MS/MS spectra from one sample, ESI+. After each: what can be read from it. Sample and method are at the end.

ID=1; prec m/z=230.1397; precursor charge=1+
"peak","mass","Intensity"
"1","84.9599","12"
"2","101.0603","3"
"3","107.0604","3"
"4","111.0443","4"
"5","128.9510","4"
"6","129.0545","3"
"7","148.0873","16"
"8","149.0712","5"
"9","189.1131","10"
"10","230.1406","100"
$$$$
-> Best ion formula, uncertain: C12H16N5+. tR 200 s.

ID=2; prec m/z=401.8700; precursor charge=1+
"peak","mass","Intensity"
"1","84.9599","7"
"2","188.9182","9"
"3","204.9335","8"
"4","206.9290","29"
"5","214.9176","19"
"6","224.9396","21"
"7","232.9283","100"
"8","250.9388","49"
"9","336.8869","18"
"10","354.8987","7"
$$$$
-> Likely inorganic or metal-containing ion. (p = 0.80). tR 200 s.

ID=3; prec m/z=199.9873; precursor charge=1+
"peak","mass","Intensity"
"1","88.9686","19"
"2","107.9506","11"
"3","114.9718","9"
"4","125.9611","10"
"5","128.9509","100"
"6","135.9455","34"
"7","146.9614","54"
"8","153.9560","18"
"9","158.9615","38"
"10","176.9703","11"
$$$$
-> Likely inorganic or metal-containing ion. (p = 0.80). tR 201 s.

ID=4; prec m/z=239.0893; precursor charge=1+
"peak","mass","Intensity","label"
"1","84.9599","15",""
"2","89.0597","21","C4H9O2+"
"3","105.0337","21","C7H5O+"
"4","133.0858","5","C6H13O3+"
"5","163.0753","16","C10H11O2+"
"6","174.9920","6",""
"7","193.0027","5",""
"8","216.9523","5",""
"9","234.9608","7",""
"10","239.0891","100","precursor"
$$$$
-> Tentatively Lactone G (AA-DEG), O=C1CCCCC(=O)OCCOCCO1 (C10H16O5, [M+Na]+). Another ion of the same compound would help confirm this. (p = 0.55). tR 201 s.

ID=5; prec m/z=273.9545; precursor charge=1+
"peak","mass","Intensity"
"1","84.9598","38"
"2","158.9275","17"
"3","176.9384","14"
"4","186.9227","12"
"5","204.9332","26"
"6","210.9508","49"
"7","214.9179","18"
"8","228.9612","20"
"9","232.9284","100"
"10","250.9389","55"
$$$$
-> Likely inorganic or metal-containing ion. (p = 0.80). tR 202 s.

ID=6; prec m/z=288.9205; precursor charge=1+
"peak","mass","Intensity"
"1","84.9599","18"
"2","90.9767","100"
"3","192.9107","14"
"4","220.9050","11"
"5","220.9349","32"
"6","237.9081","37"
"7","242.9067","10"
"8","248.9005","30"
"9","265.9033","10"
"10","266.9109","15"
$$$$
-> Likely inorganic or metal-containing ion. (p = 0.80). tR 202 s.

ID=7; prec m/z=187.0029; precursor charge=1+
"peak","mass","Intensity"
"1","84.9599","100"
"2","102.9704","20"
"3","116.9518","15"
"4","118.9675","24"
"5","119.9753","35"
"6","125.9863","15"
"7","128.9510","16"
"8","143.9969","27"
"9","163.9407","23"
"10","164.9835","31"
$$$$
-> Likely inorganic or metal-containing ion. (p = 0.80). tR 203 s.

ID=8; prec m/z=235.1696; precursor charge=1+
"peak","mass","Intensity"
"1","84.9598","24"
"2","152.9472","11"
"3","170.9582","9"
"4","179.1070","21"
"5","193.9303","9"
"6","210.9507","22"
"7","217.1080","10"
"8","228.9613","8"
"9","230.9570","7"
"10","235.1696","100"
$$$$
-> Best ion formula, uncertain: C15H23O2+. tR 202 s.

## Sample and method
Mass spectrometer: Q Exactive
Sample metadata: run type: blank
Data set: ONR RatStudy
